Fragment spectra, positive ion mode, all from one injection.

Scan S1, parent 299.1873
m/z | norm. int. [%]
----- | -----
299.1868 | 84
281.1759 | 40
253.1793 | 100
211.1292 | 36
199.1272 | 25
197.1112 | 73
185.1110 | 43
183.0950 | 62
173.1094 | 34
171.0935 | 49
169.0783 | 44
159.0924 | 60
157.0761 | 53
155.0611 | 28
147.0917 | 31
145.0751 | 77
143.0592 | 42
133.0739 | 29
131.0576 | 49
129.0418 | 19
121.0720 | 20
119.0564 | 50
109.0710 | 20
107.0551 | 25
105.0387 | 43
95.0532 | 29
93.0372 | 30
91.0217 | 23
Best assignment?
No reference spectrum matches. No formula scored well. Precursor loses H2O to 281.1759. By mass alone: 157.0761 C10H9N2+. Eluted at 5.6 min.

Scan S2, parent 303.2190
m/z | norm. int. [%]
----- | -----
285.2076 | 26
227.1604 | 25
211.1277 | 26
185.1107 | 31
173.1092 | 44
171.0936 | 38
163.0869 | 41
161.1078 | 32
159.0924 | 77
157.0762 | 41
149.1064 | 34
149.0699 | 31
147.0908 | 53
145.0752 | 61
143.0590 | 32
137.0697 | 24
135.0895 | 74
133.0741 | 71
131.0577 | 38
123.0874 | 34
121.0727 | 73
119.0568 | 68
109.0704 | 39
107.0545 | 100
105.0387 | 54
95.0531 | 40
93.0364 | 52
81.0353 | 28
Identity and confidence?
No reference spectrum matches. No formula scored well. Precursor loses H2O to 285.2076. By mass alone: 161.1078 C10H13N2+, 157.0762 C10H9N2+. Eluted at 5.6 min.

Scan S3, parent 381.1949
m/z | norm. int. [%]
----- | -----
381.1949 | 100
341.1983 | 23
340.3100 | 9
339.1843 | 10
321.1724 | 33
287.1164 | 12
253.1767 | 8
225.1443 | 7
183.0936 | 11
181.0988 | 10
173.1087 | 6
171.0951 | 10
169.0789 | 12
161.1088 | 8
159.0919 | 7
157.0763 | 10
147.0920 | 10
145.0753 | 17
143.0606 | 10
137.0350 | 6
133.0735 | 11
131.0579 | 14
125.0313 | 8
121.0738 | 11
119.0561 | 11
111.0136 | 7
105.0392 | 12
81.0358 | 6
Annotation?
Ion formula probably C19H22FN8+. A better scan would help confirm this. Eluted at 5.6 min.

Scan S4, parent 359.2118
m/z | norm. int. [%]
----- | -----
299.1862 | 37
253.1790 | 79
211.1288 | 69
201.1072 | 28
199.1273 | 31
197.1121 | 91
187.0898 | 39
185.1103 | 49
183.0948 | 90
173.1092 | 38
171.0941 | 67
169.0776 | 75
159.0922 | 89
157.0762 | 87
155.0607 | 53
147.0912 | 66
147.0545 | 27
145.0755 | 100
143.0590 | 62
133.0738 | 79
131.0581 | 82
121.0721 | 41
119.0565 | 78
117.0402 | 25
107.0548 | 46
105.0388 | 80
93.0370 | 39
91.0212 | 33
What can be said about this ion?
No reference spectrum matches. No formula scored well. By mass alone: 159.0922 C10H11N2+, 157.0762 C10H9N2+, 155.0607 C10H7N2+, 145.0755 C9H9N2+. Eluted at 5.6 min.

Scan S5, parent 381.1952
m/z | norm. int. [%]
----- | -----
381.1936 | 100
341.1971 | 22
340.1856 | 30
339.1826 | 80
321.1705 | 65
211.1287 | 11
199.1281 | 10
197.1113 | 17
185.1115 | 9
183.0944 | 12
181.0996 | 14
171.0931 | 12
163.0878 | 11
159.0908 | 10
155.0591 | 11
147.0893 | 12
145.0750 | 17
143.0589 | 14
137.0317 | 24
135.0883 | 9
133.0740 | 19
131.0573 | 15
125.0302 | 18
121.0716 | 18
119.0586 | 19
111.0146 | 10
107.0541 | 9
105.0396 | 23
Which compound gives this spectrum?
Ion formula probably C19H22FN8+. A better scan would help confirm this. Eluted at 5.6 min.

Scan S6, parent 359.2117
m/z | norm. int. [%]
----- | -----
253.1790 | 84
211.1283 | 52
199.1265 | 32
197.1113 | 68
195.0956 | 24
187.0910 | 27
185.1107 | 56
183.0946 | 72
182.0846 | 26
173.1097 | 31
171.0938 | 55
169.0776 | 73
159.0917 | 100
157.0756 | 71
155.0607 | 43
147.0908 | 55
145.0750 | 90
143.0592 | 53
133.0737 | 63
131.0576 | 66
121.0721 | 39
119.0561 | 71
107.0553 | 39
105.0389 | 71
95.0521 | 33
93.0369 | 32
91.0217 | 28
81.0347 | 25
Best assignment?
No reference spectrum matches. No formula scored well. By mass alone: 159.0917 C10H11N2+, 157.0756 C10H9N2+, 155.0607 C10H7N2+. Eluted at 5.6 min.

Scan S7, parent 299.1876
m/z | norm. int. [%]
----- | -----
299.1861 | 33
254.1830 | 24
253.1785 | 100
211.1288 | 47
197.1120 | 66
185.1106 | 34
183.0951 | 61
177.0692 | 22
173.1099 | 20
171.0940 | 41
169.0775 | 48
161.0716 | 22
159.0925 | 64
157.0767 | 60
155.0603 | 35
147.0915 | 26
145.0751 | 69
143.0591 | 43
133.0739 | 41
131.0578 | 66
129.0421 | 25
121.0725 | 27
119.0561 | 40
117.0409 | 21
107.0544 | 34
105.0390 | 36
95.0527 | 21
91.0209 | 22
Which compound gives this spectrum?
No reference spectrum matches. No formula scored well. Eluted at 5.7 min.

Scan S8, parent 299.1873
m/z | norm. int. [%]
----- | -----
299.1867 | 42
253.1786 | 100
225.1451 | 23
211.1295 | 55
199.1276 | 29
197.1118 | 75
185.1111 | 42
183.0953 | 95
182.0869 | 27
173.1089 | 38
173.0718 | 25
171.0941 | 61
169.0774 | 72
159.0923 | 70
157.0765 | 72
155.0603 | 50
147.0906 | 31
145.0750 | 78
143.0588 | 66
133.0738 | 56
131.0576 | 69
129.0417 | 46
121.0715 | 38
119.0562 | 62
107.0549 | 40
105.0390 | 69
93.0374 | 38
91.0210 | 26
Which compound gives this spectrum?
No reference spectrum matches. No formula scored well. By mass alone: 157.0765 C10H9N2+. Eluted at 5.7 min.

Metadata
Organism: Sarcophyton glaucum
Acquired on: maXis
Sample: extract: dichloromethane-methanol (1:1); material: soft coral crude extract; method: C18 reverse phase, ESI positive, maXis; latitude and longitude as deposited: 7.27 N, 134.53 E; strain: S. glaucum clade F; setting: Short Drop-Off
Data set: Sarcophyton coral samples from Palau
